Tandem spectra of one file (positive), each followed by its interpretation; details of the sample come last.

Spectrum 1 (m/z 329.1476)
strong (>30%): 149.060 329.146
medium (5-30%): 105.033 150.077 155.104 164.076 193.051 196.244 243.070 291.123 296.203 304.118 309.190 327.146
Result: Tentative composition C16H22N2NaO4+. This ion alone may not settle the call. Estimated probability 0.68. Elutes at 2.7 min.
Fragment ions: 329.146 = C16H22N2NaO4+ precursor; 193.051 = C10H9O4+; 155.104 = C7H16NaO2+; 150.077 = C5H12NO4+; 149.060 = C9H9O2+; 105.033 = C7H5O+

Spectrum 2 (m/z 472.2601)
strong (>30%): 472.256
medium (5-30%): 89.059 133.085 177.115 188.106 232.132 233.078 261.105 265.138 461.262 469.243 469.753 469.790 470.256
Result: By mass alone: 89.059 C4H9O2+. Often a marker: 89.059 (polyethylene glycol unit); isomers are possible. Elutes at 3.2 min.

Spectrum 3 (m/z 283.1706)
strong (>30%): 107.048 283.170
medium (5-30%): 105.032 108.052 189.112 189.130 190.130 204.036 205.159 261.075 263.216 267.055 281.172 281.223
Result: Ion formula C19H23O2+; adduct and structure open. A better scan would help confirm this. Estimated probability 0.91. Elutes at 3.4 min.
Fragment ions: 283.170 = C19H23O2+ precursor; 107.048 = C7H7O+

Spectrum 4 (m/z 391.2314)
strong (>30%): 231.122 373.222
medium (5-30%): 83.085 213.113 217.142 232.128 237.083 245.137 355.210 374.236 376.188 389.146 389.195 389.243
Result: Tentative composition C20H31N4O4+. A better scan would help confirm this. Estimated probability 0.71. Elutes at 3.7 min.
Fragment ions: 373.222 = C20H29N4O3+ loss of H2O; 232.128 = C9H18N3O4+; 83.085 = C6H11+

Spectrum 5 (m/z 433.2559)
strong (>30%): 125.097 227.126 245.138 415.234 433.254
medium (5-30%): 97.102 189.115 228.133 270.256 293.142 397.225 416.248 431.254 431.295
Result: By mass alone: 125.097 C8H13O+, 97.102 C7H13+. Elutes at 4.1 min.

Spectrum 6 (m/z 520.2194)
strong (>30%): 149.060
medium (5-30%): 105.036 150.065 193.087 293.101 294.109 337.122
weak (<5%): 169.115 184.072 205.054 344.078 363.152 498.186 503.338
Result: Tentative composition C27H30N5O6+. Estimated probability 0.57. Elutes at 5.4 min.
Fragment ions: 344.078 = C18H10N5O3+; 337.122 = C24H17O2+; 294.109 = C13H16N3O5+; 293.101 = C15H17O6+; 193.087 = C11H13O3+; 184.072 = C7H10N3O3+; 149.060 = C9H9O2+

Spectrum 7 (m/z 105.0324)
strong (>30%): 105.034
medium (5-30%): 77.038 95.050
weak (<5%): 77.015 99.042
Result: Tentative composition C7H5O+. Elutes at 6.0 min.

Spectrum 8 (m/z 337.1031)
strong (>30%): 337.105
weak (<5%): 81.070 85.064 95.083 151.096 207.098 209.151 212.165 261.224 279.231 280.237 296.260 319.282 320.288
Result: Tentative composition C18H18NaO5+. This ion alone may not settle the call. Elutes at 6.2 min.

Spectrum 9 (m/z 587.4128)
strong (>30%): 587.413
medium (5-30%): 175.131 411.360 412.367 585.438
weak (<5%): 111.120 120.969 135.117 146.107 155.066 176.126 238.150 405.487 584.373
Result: By mass alone: 135.117 C10H15+. Elutes at 7.5 min.

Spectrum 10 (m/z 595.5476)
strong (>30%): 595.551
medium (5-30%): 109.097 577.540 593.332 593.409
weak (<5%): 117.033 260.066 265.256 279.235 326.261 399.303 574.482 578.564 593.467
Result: Mass differences fit H2O to 577.540. Elutes at 7.7 min.

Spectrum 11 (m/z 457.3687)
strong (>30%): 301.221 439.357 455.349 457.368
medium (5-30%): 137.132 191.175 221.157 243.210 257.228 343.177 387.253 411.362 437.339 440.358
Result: Ion formula C30H49O3+; adduct and structure open. Elutes at 8.0 min.

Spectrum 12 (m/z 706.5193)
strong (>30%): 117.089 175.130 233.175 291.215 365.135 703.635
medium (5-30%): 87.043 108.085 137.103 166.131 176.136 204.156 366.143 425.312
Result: By mass alone: 87.043 C4H7O2+. Elutes at 8.2 min.

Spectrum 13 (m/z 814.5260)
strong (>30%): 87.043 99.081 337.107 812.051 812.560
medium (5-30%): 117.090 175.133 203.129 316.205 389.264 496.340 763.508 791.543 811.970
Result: By mass alone: 99.081 C6H11O+, 87.043 C4H7O2+. Elutes at 9.0 min.

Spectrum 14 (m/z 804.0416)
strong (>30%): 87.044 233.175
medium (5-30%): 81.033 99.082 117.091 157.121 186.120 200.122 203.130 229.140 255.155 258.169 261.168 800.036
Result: By mass alone: 99.082 C6H11O+, 87.044 C4H7O2+. Elutes at 9.0 min.

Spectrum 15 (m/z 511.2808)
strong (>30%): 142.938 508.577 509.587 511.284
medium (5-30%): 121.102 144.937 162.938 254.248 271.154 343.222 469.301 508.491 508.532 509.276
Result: By mass alone: 121.102 C9H13+. Elutes at 9.6 min.

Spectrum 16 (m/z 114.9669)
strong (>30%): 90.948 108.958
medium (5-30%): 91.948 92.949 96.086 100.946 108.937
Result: Likely inorganic or metal-containing ion. Estimated probability 0.80. Elutes at 12.4 min.

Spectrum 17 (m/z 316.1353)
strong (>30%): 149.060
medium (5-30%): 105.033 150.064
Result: Formula candidates: C12H23NNaO7+ (94% of fragment height). Elutes at 13.0 min.

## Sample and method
Species: Homo sapiens
Mass spectrometer: maXis
Material: feces
Title: Danone fermentation study
Accession: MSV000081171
